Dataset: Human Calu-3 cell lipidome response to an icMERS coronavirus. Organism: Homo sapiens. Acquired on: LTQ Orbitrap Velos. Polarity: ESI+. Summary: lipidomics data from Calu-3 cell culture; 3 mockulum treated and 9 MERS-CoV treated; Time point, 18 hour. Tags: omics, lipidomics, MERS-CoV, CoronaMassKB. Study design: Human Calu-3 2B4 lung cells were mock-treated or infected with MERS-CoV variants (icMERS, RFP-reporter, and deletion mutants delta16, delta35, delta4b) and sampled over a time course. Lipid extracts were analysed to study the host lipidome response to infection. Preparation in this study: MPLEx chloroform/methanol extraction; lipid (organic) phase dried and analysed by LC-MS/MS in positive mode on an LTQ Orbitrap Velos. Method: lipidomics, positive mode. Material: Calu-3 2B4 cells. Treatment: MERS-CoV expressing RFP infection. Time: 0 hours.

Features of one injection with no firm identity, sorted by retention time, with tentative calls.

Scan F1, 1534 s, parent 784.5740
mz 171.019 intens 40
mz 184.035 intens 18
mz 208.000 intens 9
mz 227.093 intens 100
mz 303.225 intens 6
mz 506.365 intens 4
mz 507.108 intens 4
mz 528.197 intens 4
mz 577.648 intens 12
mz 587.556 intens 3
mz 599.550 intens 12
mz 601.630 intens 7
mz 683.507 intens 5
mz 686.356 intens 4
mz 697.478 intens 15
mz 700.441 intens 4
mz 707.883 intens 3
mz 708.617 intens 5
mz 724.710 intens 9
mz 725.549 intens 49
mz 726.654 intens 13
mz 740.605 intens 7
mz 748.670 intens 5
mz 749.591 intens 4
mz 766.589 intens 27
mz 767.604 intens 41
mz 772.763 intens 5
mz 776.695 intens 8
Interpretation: Composition C40H82NO13+; not identified further. This scan alone may not settle the call.

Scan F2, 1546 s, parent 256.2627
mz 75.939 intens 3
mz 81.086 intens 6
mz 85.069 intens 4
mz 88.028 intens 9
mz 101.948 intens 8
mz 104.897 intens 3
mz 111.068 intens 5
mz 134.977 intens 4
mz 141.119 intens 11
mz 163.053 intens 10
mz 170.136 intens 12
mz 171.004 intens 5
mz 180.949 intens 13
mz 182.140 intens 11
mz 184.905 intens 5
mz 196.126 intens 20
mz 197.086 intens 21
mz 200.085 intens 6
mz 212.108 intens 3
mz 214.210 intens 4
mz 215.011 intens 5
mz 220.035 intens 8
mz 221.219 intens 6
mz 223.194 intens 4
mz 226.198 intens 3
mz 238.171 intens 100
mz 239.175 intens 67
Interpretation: Ion formula probably C16H34NO+. Some main peaks are unassigned, so the spectrum may be mixed.

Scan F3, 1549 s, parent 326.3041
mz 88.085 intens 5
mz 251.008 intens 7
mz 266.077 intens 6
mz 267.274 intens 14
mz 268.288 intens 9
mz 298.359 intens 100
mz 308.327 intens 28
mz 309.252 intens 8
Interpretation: Composition C20H40NO2+; not identified further. This scan alone may not settle the call. Some main peaks are unassigned, so the spectrum may be mixed.

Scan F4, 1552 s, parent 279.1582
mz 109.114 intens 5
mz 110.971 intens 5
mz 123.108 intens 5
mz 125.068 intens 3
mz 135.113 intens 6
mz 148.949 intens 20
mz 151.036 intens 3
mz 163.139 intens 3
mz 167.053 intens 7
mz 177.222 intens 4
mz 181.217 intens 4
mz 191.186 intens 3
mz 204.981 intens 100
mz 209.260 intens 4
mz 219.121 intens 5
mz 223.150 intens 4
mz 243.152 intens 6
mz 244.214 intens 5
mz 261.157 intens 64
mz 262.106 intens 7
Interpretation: Composition C16H23O4+; not identified further. This scan alone may not settle the call. Some main peaks are unassigned, so the spectrum may be mixed.

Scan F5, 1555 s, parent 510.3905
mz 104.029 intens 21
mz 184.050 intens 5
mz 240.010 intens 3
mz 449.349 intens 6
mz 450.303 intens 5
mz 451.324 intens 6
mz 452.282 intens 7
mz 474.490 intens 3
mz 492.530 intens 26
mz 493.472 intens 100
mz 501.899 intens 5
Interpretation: Composition C26H57NO6P+; not identified further. This scan alone may not settle the call. Some main peaks are unassigned, so the spectrum may be mixed.

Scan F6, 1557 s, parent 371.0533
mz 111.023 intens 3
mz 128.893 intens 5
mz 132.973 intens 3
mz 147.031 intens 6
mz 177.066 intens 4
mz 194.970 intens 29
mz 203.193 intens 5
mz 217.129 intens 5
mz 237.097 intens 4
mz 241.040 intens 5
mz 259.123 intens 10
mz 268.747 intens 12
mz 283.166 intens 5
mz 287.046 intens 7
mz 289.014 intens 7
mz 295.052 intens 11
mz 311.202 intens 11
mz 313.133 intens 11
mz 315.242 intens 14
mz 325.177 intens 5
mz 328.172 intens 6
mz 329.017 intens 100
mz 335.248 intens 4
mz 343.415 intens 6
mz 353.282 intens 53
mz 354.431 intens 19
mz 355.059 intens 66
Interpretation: Likely metal adduct ion. This scan alone may not settle the call. Confidence 0.76.

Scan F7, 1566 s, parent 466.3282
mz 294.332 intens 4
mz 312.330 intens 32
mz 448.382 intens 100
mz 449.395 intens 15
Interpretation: Composition C23H49NO6P+; not identified further. This scan alone may not settle the call. Some main peaks are unassigned, so the spectrum may be mixed.

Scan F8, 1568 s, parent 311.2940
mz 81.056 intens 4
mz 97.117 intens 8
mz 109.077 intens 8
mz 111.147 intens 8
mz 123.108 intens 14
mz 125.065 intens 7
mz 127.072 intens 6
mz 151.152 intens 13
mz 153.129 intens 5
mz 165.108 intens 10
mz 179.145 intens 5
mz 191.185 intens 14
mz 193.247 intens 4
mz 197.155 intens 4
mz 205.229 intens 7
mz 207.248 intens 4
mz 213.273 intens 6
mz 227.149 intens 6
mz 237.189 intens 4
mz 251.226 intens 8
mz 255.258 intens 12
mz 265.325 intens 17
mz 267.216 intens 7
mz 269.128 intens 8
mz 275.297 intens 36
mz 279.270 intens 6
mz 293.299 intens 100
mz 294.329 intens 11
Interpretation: Composition C20H39O2+; not identified further. This scan alone may not settle the call. Some main peaks are unassigned, so the spectrum may be mixed.
